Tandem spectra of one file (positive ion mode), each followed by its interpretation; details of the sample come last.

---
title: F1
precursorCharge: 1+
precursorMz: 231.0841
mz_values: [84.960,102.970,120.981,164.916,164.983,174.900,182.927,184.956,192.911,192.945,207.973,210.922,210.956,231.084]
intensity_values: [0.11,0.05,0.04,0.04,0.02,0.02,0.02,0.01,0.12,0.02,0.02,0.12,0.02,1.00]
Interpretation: Likely inorganic or metal-containing ion. RT 0.6 min.

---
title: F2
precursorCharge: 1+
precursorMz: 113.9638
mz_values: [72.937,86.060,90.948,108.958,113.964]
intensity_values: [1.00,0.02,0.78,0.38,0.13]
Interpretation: Reads as iron adduct ion (FeC2H4NO+). RT 0.7 min.

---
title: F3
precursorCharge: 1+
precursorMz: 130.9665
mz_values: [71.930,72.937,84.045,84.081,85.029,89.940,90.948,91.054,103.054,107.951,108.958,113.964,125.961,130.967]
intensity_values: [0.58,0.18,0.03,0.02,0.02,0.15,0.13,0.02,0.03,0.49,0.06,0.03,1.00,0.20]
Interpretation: Likely inorganic or metal-containing ion. RT 0.5 min.

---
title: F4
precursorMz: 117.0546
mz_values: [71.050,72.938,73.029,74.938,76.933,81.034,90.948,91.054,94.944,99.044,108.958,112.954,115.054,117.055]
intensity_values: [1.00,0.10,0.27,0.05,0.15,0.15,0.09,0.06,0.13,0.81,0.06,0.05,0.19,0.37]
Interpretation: Ion C5H9O3+, likely [M+H]+ of C5H8O3; structure open. RT 0.6 min.
Fragment ions: 117.055: C5H9O3+ (precursor); 99.044: C5H7O2+ (H2O lost); 81.034: C5H5O+ (2 H2O lost); 73.029: C3H5O2+ (C2H4O lost); 71.050: C4H7O+ (CH2O2 lost)

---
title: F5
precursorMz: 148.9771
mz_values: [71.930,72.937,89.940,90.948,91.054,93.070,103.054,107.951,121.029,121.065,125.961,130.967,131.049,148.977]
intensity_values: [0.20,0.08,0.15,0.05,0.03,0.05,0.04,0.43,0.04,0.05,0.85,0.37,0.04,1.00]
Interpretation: Reads as iron adduct ion (FeC2H7NO3+). RT 0.6 min.

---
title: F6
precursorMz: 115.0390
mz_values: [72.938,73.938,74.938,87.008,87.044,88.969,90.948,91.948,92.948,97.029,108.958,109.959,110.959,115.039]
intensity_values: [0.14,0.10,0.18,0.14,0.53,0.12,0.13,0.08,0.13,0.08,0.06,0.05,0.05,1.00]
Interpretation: Ion C5H7O3+, likely [M+H]+ of C5H6O3; structure open. RT 0.8 min.

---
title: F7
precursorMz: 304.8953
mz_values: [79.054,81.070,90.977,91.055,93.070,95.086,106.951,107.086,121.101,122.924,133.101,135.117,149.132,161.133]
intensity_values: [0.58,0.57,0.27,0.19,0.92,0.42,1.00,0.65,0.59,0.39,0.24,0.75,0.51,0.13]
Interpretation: Likely inorganic or metal-containing ion. This scan alone may not settle the call. RT 0.9 min.

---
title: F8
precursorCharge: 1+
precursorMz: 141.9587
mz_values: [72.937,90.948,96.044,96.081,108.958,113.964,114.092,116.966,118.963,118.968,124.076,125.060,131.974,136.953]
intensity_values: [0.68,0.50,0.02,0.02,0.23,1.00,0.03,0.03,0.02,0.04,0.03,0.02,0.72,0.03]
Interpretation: Likely inorganic or metal-containing ion. RT 0.7 min.

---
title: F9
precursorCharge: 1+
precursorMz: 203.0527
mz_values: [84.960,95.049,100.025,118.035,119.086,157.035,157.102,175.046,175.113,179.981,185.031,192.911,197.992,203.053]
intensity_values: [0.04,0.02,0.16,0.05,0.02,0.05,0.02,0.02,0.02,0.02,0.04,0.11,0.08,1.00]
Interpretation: Ion formula probably C6H12NaO6+. The call may need more than this one scan. RT 0.8 min.

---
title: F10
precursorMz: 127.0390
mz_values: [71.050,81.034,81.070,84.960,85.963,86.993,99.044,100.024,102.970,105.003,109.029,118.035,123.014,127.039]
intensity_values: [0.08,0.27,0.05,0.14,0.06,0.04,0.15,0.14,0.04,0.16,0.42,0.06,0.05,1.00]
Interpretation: The ion is C6H7O3+. This scan alone may not settle the call. RT 0.8 min.
Fragment ions: 127.039: C6H7O3+ (precursor); 109.029: C6H5O2+ (H2O lost); 99.044: C5H7O2+ (CO lost); 81.034: C5H5O+ (CH2O2 lost); 71.050: C4H7O+ (C2O2 lost)

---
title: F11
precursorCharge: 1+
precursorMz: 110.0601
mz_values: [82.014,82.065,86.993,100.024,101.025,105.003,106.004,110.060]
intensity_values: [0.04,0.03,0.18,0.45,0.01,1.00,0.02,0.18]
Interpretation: The ion is C6H8NO+. This scan alone may not settle the call. Some main peaks are unassigned, so the spectrum may be mixed. RT 0.8 min.

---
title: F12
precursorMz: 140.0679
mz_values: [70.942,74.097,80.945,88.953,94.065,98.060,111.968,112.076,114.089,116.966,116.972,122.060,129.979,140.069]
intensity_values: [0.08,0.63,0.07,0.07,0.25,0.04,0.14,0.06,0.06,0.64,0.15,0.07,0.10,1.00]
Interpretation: Likely inorganic or metal-containing ion. This scan alone may not settle the call. RT 0.6 min.

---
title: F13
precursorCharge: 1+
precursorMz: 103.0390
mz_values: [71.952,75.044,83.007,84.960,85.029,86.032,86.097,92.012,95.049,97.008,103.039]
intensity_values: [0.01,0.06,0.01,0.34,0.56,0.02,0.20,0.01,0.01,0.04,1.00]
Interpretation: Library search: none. Formula: undetermined. Neutral losses: H2O to 85.029, CO to 75.044. By mass alone: 85.029 C4H5O2+, 75.044 C3H7O2+. RT 0.6 min.

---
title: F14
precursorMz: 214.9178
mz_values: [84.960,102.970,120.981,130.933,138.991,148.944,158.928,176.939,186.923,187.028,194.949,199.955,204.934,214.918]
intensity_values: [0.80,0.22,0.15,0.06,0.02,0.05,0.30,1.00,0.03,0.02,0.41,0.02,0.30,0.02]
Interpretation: Likely inorganic or metal-containing ion. RT 0.8 min.

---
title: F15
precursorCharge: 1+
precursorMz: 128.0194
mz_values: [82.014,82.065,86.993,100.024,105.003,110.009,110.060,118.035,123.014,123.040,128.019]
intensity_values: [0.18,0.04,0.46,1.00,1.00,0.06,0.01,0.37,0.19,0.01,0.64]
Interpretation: Reads as magnesium adduct ion (MgC3H6NO3+). RT 0.8 min.

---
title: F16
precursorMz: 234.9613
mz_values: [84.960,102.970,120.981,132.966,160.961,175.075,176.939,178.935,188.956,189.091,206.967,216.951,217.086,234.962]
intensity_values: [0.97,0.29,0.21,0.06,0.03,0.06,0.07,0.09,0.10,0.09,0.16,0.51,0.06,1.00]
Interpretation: Likely inorganic or metal-containing ion. RT 0.8 min.

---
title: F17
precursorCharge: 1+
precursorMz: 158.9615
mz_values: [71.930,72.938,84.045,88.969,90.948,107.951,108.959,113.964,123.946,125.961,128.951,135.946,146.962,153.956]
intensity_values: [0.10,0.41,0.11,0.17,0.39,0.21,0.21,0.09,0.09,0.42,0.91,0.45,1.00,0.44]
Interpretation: Likely inorganic or metal-containing ion. RT 0.7 min.

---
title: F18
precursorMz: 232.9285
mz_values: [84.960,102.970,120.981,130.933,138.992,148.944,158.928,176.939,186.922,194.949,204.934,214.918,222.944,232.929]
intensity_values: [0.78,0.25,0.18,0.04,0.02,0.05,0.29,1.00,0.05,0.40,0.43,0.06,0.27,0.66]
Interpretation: Likely inorganic or metal-containing ion. RT 0.8 min.

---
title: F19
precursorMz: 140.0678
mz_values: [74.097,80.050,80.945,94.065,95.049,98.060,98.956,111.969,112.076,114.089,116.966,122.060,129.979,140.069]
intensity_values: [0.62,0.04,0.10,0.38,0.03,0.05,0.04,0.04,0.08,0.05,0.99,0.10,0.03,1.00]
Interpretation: Likely inorganic or metal-containing ion. This scan alone may not settle the call. RT 1.0 min.

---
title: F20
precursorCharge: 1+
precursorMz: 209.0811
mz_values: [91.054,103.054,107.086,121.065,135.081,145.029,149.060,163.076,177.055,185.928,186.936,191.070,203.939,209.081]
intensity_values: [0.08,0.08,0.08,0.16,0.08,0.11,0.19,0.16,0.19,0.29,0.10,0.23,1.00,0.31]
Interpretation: The ion is C11H13O4+. RT 0.7 min.

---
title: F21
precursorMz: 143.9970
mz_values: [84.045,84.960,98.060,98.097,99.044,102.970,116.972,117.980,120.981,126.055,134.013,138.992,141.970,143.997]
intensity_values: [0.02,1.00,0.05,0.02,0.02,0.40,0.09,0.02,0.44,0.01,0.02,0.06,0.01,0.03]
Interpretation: Reads as calcium adduct ion (CaC4H5N2Na+). RT 0.8 min.

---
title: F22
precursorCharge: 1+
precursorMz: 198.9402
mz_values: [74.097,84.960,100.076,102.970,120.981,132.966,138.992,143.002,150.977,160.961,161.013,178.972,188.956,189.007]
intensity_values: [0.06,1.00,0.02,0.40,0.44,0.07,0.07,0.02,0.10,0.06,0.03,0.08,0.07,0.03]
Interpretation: Likely inorganic or metal-containing ion. RT 0.8 min.

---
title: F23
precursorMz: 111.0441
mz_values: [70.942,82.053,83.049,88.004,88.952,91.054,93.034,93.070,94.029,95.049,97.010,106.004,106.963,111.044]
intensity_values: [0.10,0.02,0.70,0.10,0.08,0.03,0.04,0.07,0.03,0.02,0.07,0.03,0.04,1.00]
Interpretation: Ion C6H7O2+, likely [M+H]+ of C6H6O2; structure open. RT 0.7 min.
Ranked candidates for C6H6O2 [M+H]+: Hydroquinone, Oc1ccc(O)cc1 9%; Resorcinol, Oc1cccc(O)c1 6%; Catechol, Oc1ccccc1O 6%; 5-Methylfurfural, Cc1ccc(C=O)o1 4%; none of these 75%
Fragment ions: 111.044: C6H7O2+ (precursor); 93.034: C6H5O+ (H2O lost); 83.049: C5H7O+ (CO lost)

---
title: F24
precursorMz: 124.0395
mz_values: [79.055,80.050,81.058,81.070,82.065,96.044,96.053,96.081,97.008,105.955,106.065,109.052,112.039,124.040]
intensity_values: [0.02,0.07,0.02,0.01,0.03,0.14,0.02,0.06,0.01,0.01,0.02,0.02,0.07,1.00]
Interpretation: Ion formula probably C6H6NO2+. Possibly formed in the source. RT 0.7 min.
Fragment ions: 124.040: C6H6NO2+ (precursor); 96.044: C5H6NO+ (CO lost); 80.050: C5H6N+ (CO2 lost)

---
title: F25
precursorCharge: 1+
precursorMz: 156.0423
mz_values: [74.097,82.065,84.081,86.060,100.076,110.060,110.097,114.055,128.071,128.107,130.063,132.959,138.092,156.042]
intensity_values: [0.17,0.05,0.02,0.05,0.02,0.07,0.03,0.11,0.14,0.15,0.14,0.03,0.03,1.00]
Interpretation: Ion formula probably C5H11KNO2+. This ion alone may not settle the call. RT 1.0 min.

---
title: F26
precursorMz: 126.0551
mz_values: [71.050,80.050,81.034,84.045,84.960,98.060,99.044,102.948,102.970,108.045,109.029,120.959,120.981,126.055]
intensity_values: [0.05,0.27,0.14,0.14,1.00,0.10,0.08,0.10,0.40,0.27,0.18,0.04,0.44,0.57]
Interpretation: Ion C6H8NO2+, likely [M+H]+ of C6H7NO2; structure open. Some main peaks are unassigned, so the spectrum may be mixed. RT 0.6 min.

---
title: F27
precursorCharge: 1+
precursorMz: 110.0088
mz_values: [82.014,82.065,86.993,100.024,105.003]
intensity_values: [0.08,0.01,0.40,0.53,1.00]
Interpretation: Reads as magnesium adduct ion (MgC3H4NO2+). RT 0.8 min.

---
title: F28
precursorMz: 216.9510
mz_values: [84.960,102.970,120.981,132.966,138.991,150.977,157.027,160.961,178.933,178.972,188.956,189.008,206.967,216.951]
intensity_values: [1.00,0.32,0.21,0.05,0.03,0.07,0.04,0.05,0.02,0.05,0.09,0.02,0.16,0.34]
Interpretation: Likely inorganic or metal-containing ion. RT 0.8 min.

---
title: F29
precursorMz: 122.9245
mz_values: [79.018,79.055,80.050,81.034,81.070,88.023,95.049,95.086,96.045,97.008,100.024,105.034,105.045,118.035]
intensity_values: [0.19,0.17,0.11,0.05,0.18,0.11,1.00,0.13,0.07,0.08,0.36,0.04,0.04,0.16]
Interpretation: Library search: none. Formula: undetermined. RT 0.9 min.

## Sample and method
Acquired on: Q Exactive
This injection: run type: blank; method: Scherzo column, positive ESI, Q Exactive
Dataset: Tomato Endophyte Positive Mode
Tags: Tomato, Endophyte
